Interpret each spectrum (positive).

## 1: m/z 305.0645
137.0222 100 C7H5O3+ loss of C8H8O4
231.0652 99 C13H11O4+ loss of C2H2O3
139.0392 56 C7H7O3+ loss of C8H6O4
259.0592 48 C14H11O5+ loss of CH2O2
213.0560 41 C13H9O3+ loss of C2H4O4
157.0612 31
185.0585 29 C12H9O2+ loss of C3H4O5
260.0657 17
128.0609 15
287.0565 15 C15H11O6+ loss of H2O
140.0444 15
241.0534 14
158.0724 13
81.0322 11 C5H5O+
232.0703 11
95.0473 10 C6H7O+
151.0375 9 C8H7O3+ loss of C7H6O4
134.0340 9
171.0487 8
121.0311 8
258.0577 8
214.0569 7
Tentatively Dihydrorobinetin, O=C1c2ccc(O)cc2OC(c2cc(O)c(O)c(O)c2)C1O (C15H12O7, [M+H]+). This scan alone may not settle the call. (p = 0.59). It comes off at 109 s.
Possible structures for C15H12O7 [M+H]+ (probability): 59% Dihydrorobinetin, O=C1c2ccc(O)cc2OC(c2cc(O)c(O)c(O)c2)C1O; 41% something else

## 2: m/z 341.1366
137.0236 100 C7H5O3+
341.1394 27 C20H21O5+ (precursor)
323.1295 26 C20H19O4+ loss of H2O
213.0936 25 C14H13O2+ loss of C6H8O3
281.0796 17 C17H13O4+ loss of C3H8O
269.0885 15
138.0272 14
163.0410 13
228.0742 10
159.0441 9 C10H7O2+ loss of C10H14O3
149.0206 8
155.0636 7
195.0740 7
277.1294 6
282.0872 6
227.0645 6
198.0668 6
199.0585 5 C9H11O5+ loss of C11H10
266.0579 5
111.0495 5
143.0512 5
147.0456 5 C9H7O2+ loss of C11H14O3
Likely formula C20H20O5 ([M+H]+, ion C20H21O5+). (p = 0.77). It comes off at 170 s.
Possible structures for C20H20O5 [M+H]+ (probability): 5% CC(C)=CCc1c(O)ccc(C=CC(=O)c2ccc(O)cc2O)c1O; 5% CC(C)=CCc1cc(C=CC(=O)c2ccc(O)cc2O)cc(O)c1O; 4% CC(C)=CCc1c(C=CC(=O)c2ccc(O)cc2O)ccc(O)c1O; 86% something else

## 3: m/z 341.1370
137.0238 100 C7H5O3+
323.1267 41 C20H19O4+ loss of H2O
341.1400 38 C20H21O5+ (precursor)
163.0390 38 C9H7O3+ loss of C11H14O2
213.0889 32 C14H13O2+ loss of C6H8O3
329.0366 20
81.0335 16 C5H5O+
281.0700 11
244.0974 10
324.1293 10
185.0969 9 C13H13O+ loss of C7H8O4
79.0198 9
195.0793 9 C14H11O+ loss of C6H10O4
91.0554 9 C7H7+
169.0668 7 C12H9O+ loss of C8H12O4
196.0808 7
269.0142 7
166.0793 7
290.1041 7
187.9723 7
251.0626 7
123.0435 6 C7H7O2+
Likely formula C20H20O5 ([M+H]+, ion C20H21O5+). (p = 0.71). It comes off at 191 s.
Possible structures for C20H20O5 [M+H]+ (probability): 10% CC(C)=CCc1c(O)ccc(C=CC(=O)c2ccc(O)cc2O)c1O; 6% CC(C)=CCc1cc(C=CC(=O)c2ccc(O)cc2O)cc(O)c1O; 6% CC(C)=CCc1c(C=CC(=O)c2ccc(O)cc2O)ccc(O)c1O; 78% something else

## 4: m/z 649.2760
271.1125 100
272.1144 26
131.0500 25 C9H7O+
105.0684 23
397.6843 20
397.1771 19
326.1064 16
308.0888 15
155.0505 12 C11H7O+
399.6882 12
253.1365 11
252.1401 11 C17H18NO+
396.6846 11
257.0807 8
164.0580 7
199.0737 7
135.0457 7 C8H7O2+
222.0334 6
328.0809 6
325.1427 5
219.1354 5
81.0752 5
Tentatively CC=CC=CC=CC(=O)OC1C(N2C(=O)CCC2C(=O)O)C2=C(C(=O)N(C(CCC(=O)O)C(=O)O)C2)C2(C)CCCC(C)(C)C12 (C33H42N2O10, [M+Na]+). This scan alone may not settle the call. (p = 0.59). It comes off at 197 s.
Possible structures for C33H42N2O10 [M+Na]+ (probability): 59% CC=CC=CC=CC(=O)OC1C(N2C(=O)CCC2C(=O)O)C2=C(C(=O)N(C(CCC(=O)O)C(=O)O)C2)C2(C)CCCC(C)(C)C12; 41% something else

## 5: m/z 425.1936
425.1966 100 C25H29O6+ (precursor)
123.0454 26 C7H7O2+
279.0636 25 C17H11O4+ loss of C8H18O2
351.1256 14 C21H19O5+ loss of C4H10O
407.1901 10 C25H27O5+ loss of H2O
139.0389 9 C7H7O3+
296.0669 9
369.1350 9 C21H21O6+ loss of C4H8
352.1312 8
281.1303 8 C22H17+ loss of C3H12O6
161.0166 7
200.1464 7
163.0351 6
357.1361 6 C20H21O6+ loss of C5H8
162.1181 6
181.0641 6 C13H9O+
171.0830 5
147.0393 5
195.0792 5 C14H11O+
119.0825 5
242.1124 5
252.0745 5
Ion formula probably C25H29O6+. (p = 0.56). It comes off at 203 s.
Possible structures for C25H28O6 [M+H]+ (probability): 16% C=C(C)C(O)Cc1c(O)c(CC=C(C)C)cc2c1OCC(c1ccc(O)cc1O)C2=O; 11% C=C(C)C(O)Cc1cc2c(c(CC=C(C)C)c1O)OCC(c1ccc(O)cc1O)C2=O; 73% something else

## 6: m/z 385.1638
137.0593 100 C8H9O2+
167.0707 100 C9H11O3+
281.0789 54 C17H13O4+ loss of C5H12O2
301.1094 52 C17H17O5+ loss of C5H8O
153.0201 52 C7H5O4+
165.0551 33 C9H9O3+
385.1641 32 C22H25O6+ (precursor)
147.0426 25 C9H7O2+
154.0646 24
299.0860 21
105.0759 19
149.0225 18 C8H5O3+
231.1071 17
123.0400 17
213.0887 17 C14H13O2+ loss of C8H12O4
122.0380 16
137.0233 15 C7H5O3+
175.0376 15 C10H7O3+
300.1161 14
181.0502 14 C9H9O4+
269.0814 14 C16H13O4+ loss of C6H12O2
171.0811 14 C12H11O+
Ion formula probably C22H25O6+. (p = 0.56). It comes off at 205 s.
Possible structures for C22H24O6 [M+H]+ (probability): 12% COc1cc(C2COc3c(ccc(O)c3CC=C(C)C)C2=O)c(OC)cc1O; 10% COc1cc(C2COc3cc(O)c(CC=C(C)C)cc3C2=O)c(OC)cc1O; 4% COc1ccc(C2COc3c(ccc(O)c3CC=C(C)C)C2=O)c(OC)c1O (in silico); 74% something else

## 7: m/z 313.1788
105.0697 100 C8H9+
105.0474 28
107.0492 19 C7H7O+
225.0555 15
115.0551 15 C9H7+ loss of C11H18O3
133.0651 13 C9H9O+ loss of C11H16O2
108.0529 12
208.0638 12
170.0693 9
148.1243 8
278.2681 8
281.0460 7
79.0545 5 C6H7+
253.0506 4
Ion formula probably C20H25O3+. (p = 0.87). It comes off at 207 s.

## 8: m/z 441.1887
441.1905 100 C25H29O7+ (precursor)
123.0432 75 C7H7O2+
295.0588 59 C17H11O5+ loss of C8H18O2
385.1273 46 C21H21O7+ loss of C4H8
367.1176 39 C21H19O6+ loss of C4H10O
191.0338 24 C10H7O4+
263.0902 19 C14H15O5+ loss of C11H14O2
386.1329 16
423.1779 14 C25H27O6+ loss of H2O
203.0329 12 C11H7O4+
311.0470 10
283.0547 10
175.0415 10
195.0283 9 C9H7O5+
349.1094 9
267.0666 9 C16H11O4+ loss of C9H18O3
264.0940 8
257.0839 8 C15H13O4+ loss of C10H16O3
368.1260 7
139.0371 7
135.0426 7 C8H7O2+
153.0154 7
Likely formula C25H28O7 ([M+H]+, ion C25H29O7+). (p = 0.76). It comes off at 209 s.
Possible structures for C25H28O7 [M+H]+ (probability): 9% CC(C)=CCc1c2c(c(O)c3c1OCC(c1ccc(O)cc1O)C3=O)CC(O)C(C)(C)O2; 9% CC(C)=CCc1c(O)c2c(c3c1OC(C)(C)C(O)C3)OCC(c1ccc(O)cc1O)C2=O; 82% something else

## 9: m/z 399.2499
199.0738 100
299.1568 47
98.9839 41 H4O4P+
125.0013 12 C2H6O4P+
182.0523 12
300.1649 11
339.2074 10
296.2964 9
124.9831 5
Tentatively Tri(butoxyethyl)phosphate, CCCCOCCOP(=O)(OCCOCCCC)OCCOCCCC (C18H39O7P, [M+H]+). This scan alone may not settle the call. (p = 0.54). It comes off at 238 s.
Possible structures for C18H39O7P [M+H]+ (probability): 54% Tri(butoxyethyl)phosphate, CCCCOCCOP(=O)(OCCOCCCC)OCCOCCCC; 46% something else

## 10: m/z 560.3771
103.0382 100 C4H7O3+
560.3760 66 C29H54NO9+ (precursor)
291.2321 49 C19H31O2+
417.2148 49 C20H33O9+ loss of C9H21N
247.2029 37 C17H27O+
135.0806 23 C9H11O+
175.0960 19 C8H15O4+
89.0602 19 C4H9O2+
121.0642 18 C8H9O+
133.0880 18
87.0450 17 C4H7O2+
335.2621 15 C21H35O3+
131.0695 15 C6H11O3+
165.0883 14
285.1661 14 C22H21+
147.0627 14
544.3490 13 C28H50NO9+ loss of CH4
235.1190 12 C10H19O6+
191.0887 12
543.3491 12 C29H51O9+ loss of NH3
119.0831 12
71.0832 9
Tentatively CCCCCCCCCc1ccc(OCCOCCOCCOCCOCCOCCOCC(=O)O)cc1 or a related isomer (C29H50O9, [M+NH4]+). (p = 0.52). It comes off at 247 s.
Possible structures for C29H50O9 [M+NH4]+ (probability): 27% CCCCCCCCCc1ccc(OCCOCCOCCOCCOCCOCCOCC(=O)O)cc1; 10% CCC(C)CCC(CC)c1ccc(OCCOCCOCCOCCOCCOCCOCC(=O)O)cc1; 3% CCCCCCC(C)(C)c1ccc(OCCOCCOCCOCCOCCOCCOCC(=O)O)cc1 (in silico); 60% something else

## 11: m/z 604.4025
103.0394 100 C4H7O3+
461.2350 93 C22H37O10+ loss of C9H21N
235.1137 47 C17H15O+
191.0907 44 C8H15O5+
291.2306 44 C19H31O2+
247.2026 43
587.3824 39 C31H55O10+ loss of NH3
165.0930 35 C10H13O2+
91.0553 33 C7H7+
135.0798 32 C9H11O+
147.0589 31
273.2271 29
292.2336 28
147.0779 22
360.2216 21
177.1122 21 C8H17O4+
71.0864 21 C5H11+
177.0206 21
203.1424 21 C14H19O+
409.2336 19
246.1928 19
118.0788 18
Ion formula probably C31H58NO10+. This scan alone may not settle the call. (p = 0.80). It comes off at 248 s.

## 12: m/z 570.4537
371.2282 100 C16H35O9+ loss of C13H29N
133.0851 63 C6H13O3+
89.0591 49 C4H9O2+
221.1408 31
327.1957 18
177.1111 14 C8H17O4+
554.4336 13
171.1146 13
496.0801 11
297.0928 11
92.0570 11
525.3950 9 C27H57O9+ loss of C2H7N
239.1475 9 C10H23O6+
232.0796 7
134.0928 7
534.4523 7
447.2338 7
512.7811 7
273.2197 6 C19H29O+
494.5609 6
231.0643 6
230.0745 6
Ion formula probably C29H64NO9+. This scan alone may not settle the call. (p = 0.89). It comes off at 263 s.

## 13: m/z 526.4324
327.2037 100 C14H31O8+ loss of C13H29N
133.0858 34
177.1192 20
283.1775 18
89.0599 16
328.2147 7
335.2708 6
329.2120 6
361.0667 6
263.1489 6 C12H23O6+
293.0840 6
309.1932 6
219.0163 5
246.0538 5
138.0069 4
341.0813 4
134.0875 4
463.2982 4
265.1794 4
492.3833 3
Likely formula C27H56O8 ([M+NH4]+, ion C27H60NO8+). This scan alone may not settle the call. (p = 0.81). It comes off at 263 s.
Possible structures for C27H56O8 [M+NH4]+ (probability): 7% CCCCCCCCCCCCCOCCOCCOCCOCCOCCOCCOCCO; 5% CCCCCCCCCCCC(C)OCCOCCOCCOCCOCCOCCOCCO (in silico); 88% something else

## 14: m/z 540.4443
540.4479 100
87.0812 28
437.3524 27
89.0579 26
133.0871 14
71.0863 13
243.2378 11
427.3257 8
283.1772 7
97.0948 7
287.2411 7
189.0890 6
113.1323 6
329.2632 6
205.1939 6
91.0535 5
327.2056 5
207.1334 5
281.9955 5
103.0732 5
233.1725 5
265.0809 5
Ion formula C28H62NO8+; adduct and structure open. This scan alone may not settle the call. It comes off at 279 s.

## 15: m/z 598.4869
598.4835 100 C31H68NO9+ (precursor)
89.0587 76
185.1900 23 C12H25O+
133.0845 21
177.1088 20
137.0244 19 C7H5O3+
87.0463 18
424.3153 17
522.6033 17
71.0854 17 C5H11+
423.3425 13
283.1908 13 C16H27O4+
135.0997 11 C6H15O3+
339.0924 11
91.0737 11 C4H11O2+
99.1141 11
189.1518 10
273.2472 10
239.1465 10 C10H23O6+
161.1140 9
141.1598 9
245.2141 9
Likely formula C31H64O9 ([M+NH4]+, ion C31H68NO9+). Likely class: Organooxygen compounds. (p = 0.76). It comes off at 287 s.
Possible structures for C31H64O9 [M+NH4]+ (probability): 44% CCCCCCCCCCCCCCCOCCOCCOCCOCCOCCOCCOCCOCCO; 7% CCCCCCCCCCOCCOCCOCCOCCOCCOCCOCCOCCOCCCCC; 4% CCCCCCCCOCCOCCOCCOCCOCCOCCOCCOCCOCCCCCCC; 45% something else

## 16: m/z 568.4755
568.4802 100 C30H66NO8+ (precursor)
393.3228 51 C21H45O6+ loss of C9H21NO2
287.2630 36
133.0838 27
89.0608 20
87.0429 16 C4H7O2+
243.2390 16
117.0902 16 C6H13O2+
189.1479 14 C10H21O3+
107.0939 14
394.3299 14
221.1417 13
177.1086 13
305.2708 13 C17H37O4+
215.2011 12 C13H27O2+
431.3828 11
359.3650 9
187.0510 7
71.0847 7 C5H11+
323.1023 7
73.0635 7 C4H9O+
195.1191 6 C15H15+
Ion formula probably C30H66NO8+. (p = 0.56). It comes off at 299 s.

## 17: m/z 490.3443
361.1925 100 C21H30O3P+ loss of C8H19N
249.0665 62 C13H14O3P+
417.2556 59 C25H38O3P+ loss of C4H11N
473.3195 57 C29H46O3P+ loss of NH3
305.1296 53 C17H22O3P+ loss of C12H27N
474.3254 18
418.2589 15
362.1976 15
306.1307 9
250.0678 8
173.0398 6
229.0984 3
147.1176 3
Ion formula probably C29H49NO3P+. Likely class: Benzene and substituted derivatives. (p = 0.78). It comes off at 312 s.
Possible structures for C29H45O3P [M+NH4]+ (probability): 30% bis(2,4-ditert-butylphenyl) methyl phosphite, COP(Oc1ccc(C(C)(C)C)cc1C(C)(C)C)Oc1ccc(C(C)(C)C)cc1C(C)(C)C; 11% CC(C)(C)c1ccc(OP(C)(=O)Oc2ccc(C(C)(C)C)cc2C(C)(C)C)c(C(C)(C)C)c1; 59% something else

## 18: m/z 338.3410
338.3407 100 C22H44NO+ (precursor)
321.3146 36 C22H41O+ loss of NH3
303.3055 26 C22H39+ loss of H2O + NH3
95.0833 23
81.0689 17 C6H9+
149.1322 16 C11H17+ loss of C11H27NO
97.1025 15 C7H13+
170.1530 14 C10H20NO+ loss of C12H24
83.0839 14 C6H11+
97.0662 11 C6H9O+
163.1490 11 C12H19+ loss of C10H25NO
240.2215 10
111.0800 9 C7H11O+
107.0842 9 C8H11+
177.1687 9
100.0759 9 C5H10NO+
86.0586 8 C4H8NO+
128.1053 8 C7H14NO+
268.2595 8
135.1169 7 C10H15+
139.1134 7 C9H15O+ loss of C13H29N
153.1624 7 C11H21+ loss of C11H23NO
A weak lead: FA 22:1 amide, C22H43NO, [M+H]+. (p = 0.60). It comes off at 314 s.

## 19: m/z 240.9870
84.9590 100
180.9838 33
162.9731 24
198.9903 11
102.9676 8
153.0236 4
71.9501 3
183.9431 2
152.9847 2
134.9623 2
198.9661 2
Reads as inorganic or metal-containing ion. (p = 0.80). It comes off at 472 s.

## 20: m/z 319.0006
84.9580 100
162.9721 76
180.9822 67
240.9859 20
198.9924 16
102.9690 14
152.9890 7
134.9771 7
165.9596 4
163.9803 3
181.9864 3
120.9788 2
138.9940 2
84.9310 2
Reads as inorganic or metal-containing ion. (p = 0.80). It comes off at 478 s.

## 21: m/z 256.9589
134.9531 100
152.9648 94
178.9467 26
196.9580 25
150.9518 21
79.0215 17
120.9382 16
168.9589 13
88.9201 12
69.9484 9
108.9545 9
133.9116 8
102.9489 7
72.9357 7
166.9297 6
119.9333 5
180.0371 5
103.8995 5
Reads as inorganic or metal-containing ion. (p = 0.80). It comes off at 478 s.

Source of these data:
Acquired on: Maxis II HD Bruker q-TOF
Material: 4,6-dimethoxyfuro[2,3-b]quinoline
Run type: standard
Dataset: NIH NGC Natural Products 2406 Standards analyzed by untargeted LC-MS/MS in positive ionization mode - part 1
Tags: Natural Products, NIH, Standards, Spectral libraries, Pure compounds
